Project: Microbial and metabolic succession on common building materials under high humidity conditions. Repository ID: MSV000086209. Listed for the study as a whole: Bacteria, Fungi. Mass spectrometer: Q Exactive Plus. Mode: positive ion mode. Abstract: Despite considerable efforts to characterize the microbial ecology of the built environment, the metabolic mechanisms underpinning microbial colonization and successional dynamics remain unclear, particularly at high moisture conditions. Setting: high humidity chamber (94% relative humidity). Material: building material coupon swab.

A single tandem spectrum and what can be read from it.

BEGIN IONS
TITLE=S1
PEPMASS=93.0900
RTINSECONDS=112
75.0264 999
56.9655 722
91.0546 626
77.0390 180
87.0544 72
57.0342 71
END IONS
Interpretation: Unknown.
